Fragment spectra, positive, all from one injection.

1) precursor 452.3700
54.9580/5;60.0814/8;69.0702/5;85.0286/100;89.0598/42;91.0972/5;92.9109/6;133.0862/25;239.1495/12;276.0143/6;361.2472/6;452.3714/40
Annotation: Low-mass fragments fit 133.0862 C6H13O3+, 89.0598 C4H9O2+, 85.0286 C4H5O2+, 60.0814 C3H10N+. Possible markers: 133.0862 (polyethylene glycol unit), 89.0598 (polyethylene glycol unit), 85.0286 (the acylcarnitine marker). Eluted at 7.0 min.

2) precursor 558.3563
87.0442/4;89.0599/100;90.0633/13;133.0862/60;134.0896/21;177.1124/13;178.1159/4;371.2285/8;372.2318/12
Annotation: Low-mass fragments fit 133.0862 C6H13O3+, 89.0599 C4H9O2+. Possible markers: 133.0862 (polyethylene glycol unit), 89.0599 (polyethylene glycol unit). Eluted at 7.0 min.

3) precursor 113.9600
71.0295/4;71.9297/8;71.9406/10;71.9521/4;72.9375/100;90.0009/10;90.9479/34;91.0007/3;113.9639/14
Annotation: Likely inorganic or metal-containing ion. Eluted at 7.0 min.

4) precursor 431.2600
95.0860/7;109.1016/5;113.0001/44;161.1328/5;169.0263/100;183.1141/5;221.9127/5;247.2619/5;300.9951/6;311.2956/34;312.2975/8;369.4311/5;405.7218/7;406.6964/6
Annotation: Low-mass fragments fit 161.1328 C12H17+, 95.0860 C7H11+. Eluted at 7.0 min.

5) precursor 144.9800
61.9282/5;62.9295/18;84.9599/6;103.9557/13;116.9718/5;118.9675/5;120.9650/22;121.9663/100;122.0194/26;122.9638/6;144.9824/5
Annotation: Likely inorganic or metal-containing ion. Eluted at 6.9 min.

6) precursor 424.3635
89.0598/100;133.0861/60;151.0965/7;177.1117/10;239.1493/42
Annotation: Likely Laureth-5, CCCCCCCCCCCCOCCOCCOCCOCCOCCO or a close isomer (C22H46O6, [M+NH4]+). Class: Organooxygen compounds. Eluted at 7.0 min.
Chance of each structure for C22H46O6 [M+NH4]+: Laureth-5, CCCCCCCCCCCCOCCOCCOCCOCCOCCO 0.49 | CCCCCCCCCCC(C)OCCOCCOCCOCCOCCO 0.17 | CCCCCCCCCC(CC)OCCOCCOCCOCCOCCO 0.09 | CCCCCCCC(CCCC)OCCOCCOCCOCCOCCO 0.04 | other 0.21
Peaks: m/z 239.1493 C10H23O6+ | m/z 151.0965 C6H15O4+

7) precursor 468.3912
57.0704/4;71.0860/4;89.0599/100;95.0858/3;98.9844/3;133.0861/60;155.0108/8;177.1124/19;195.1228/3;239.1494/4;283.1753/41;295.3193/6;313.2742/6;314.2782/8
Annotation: Ion C24H54NO7+, likely [M+NH4]+ of C24H50O7; structure open. Eluted at 7.0 min.
Chance of each structure for C24H50O7 [M+NH4]+: Hexaethylene glycol monododecyl ether, CCCCCCCCCCCCOCCOCCOCCOCCOCCOCCO 0.15 | CCCCCCCCCCC(C)OCCOCCOCCOCCOCCOCCO (in silico) 0.05 | CCCCCCCC(CCCC)OCCOCCOCCOCCOCCOCCO 0.04 | other 0.76
Peaks: m/z 283.1753 C12H27O7+ | m/z 71.0860 C5H11+

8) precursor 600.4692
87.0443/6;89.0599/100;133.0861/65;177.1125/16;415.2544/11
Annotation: Likely Polidocanol, CCCCCCCCCCCCOCCOCCOCCOCCOCCOCCOCCOCCOCCO or a close isomer (C30H62O10, [M+NH4]+). Class: Organooxygen compounds. Eluted at 6.9 min.
Chance of each structure for C30H62O10 [M+NH4]+: Polidocanol, CCCCCCCCCCCCOCCOCCOCCOCCOCCOCCOCCOCCOCCO 0.86 | other 0.14
Peaks: m/z 415.2544 C18H39O10+ | m/z 177.1125 C8H17O4+ | m/z 133.0861 C6H13O3+ | m/z 89.0599 C4H9O2+ | m/z 87.0443 C4H7O2+

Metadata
Sample origin: Mus musculus
MS platform: Q Exactive
Study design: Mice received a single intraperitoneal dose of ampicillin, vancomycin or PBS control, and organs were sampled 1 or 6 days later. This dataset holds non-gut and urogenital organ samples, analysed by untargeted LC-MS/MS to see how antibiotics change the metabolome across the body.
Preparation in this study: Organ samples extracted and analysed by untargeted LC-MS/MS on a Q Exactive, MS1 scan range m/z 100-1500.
Material: lung
Sex: female
Dataset: ABX 3D Mouse Plates 22-28
